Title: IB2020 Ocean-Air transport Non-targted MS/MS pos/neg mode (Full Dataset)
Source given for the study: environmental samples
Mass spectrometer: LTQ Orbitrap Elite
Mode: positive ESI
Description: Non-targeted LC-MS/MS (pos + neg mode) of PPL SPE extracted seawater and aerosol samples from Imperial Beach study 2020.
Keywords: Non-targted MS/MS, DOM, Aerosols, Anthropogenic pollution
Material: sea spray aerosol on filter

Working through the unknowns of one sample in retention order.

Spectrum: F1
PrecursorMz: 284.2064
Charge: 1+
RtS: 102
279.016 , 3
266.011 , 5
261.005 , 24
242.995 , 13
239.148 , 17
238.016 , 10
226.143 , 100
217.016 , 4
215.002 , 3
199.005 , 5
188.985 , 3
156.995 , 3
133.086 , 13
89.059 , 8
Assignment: The ion is C12H30NO6+. A better scan would help confirm this. Some main peaks are unassigned, so the spectrum may be mixed.

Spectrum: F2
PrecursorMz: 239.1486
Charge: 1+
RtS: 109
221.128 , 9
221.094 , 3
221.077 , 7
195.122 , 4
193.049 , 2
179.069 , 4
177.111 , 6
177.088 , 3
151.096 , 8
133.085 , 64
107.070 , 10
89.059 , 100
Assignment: Tentatively pentaethylene glycol, OCCOCCOCCOCCOCCO (C10H22O6, [M+H]+). Class: Organooxygen compounds.
Structure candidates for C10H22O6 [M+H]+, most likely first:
  pentaethylene glycol, OCCOCCOCCOCCOCCO, p=60%
  none of these, p=40%
Peak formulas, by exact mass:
  195.122 C8H19O5+ (loss of C2H4O)
  177.111 C8H17O4+ (loss of C2H6O2)
  151.096 C6H15O4+ (loss of C4H8O2)
  133.085 C6H13O3+ (loss of C4H10O3)
  107.070 C4H11O3+ (loss of C6H12O3)
  89.059 C4H9O2+ (loss of C6H14O4)

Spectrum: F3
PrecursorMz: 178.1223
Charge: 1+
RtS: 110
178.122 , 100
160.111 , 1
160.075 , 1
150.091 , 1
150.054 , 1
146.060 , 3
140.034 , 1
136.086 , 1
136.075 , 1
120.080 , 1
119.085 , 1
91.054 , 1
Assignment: The ion is C11H16NO+.
